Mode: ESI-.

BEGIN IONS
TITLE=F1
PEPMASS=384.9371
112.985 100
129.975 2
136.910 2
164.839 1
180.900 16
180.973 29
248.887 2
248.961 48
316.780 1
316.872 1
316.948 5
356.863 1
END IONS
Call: Probably not a sample metabolite as such: salt cluster ion, C6O6F9Na2-. Confidence 0.96. CE 15.

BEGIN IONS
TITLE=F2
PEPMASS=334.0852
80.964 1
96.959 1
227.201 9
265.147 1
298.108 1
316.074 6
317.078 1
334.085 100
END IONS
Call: Best ion formula, uncertain: C17H17ClNO4-. This scan alone may not settle the call. CE 30.

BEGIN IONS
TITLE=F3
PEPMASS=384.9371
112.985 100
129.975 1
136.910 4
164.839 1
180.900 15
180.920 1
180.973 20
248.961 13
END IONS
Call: Probably not a sample metabolite as such: salt cluster ion, C6O6F9Na2-. Confidence 0.96. CE 20.

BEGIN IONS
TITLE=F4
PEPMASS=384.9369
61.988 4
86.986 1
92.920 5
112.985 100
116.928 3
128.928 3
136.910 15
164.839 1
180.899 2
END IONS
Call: Likely inorganic or metal-containing ion. Confidence 0.80. CE 40.

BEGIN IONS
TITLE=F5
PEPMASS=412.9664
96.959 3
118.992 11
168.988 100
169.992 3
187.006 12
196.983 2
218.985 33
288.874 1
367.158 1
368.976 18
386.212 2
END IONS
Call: Likely inorganic or metal-containing ion. This scan alone may not settle the call. Confidence 0.76. CE 25.

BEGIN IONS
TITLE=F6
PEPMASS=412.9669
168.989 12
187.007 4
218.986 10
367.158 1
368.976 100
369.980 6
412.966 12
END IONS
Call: Likely inorganic or metal-containing ion. Confidence 0.80. CE 10.

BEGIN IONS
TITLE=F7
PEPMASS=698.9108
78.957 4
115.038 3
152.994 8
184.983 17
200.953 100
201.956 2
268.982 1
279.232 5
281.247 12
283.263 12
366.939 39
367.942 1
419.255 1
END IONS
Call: Likely inorganic or metal-containing ion. Confidence 0.80. CE 30.

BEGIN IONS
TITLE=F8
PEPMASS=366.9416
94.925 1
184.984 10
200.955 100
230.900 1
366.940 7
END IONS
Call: Likely inorganic or metal-containing ion. Confidence 0.80. CE 15.

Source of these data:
Species named by the depositors: Homo sapiens
Title: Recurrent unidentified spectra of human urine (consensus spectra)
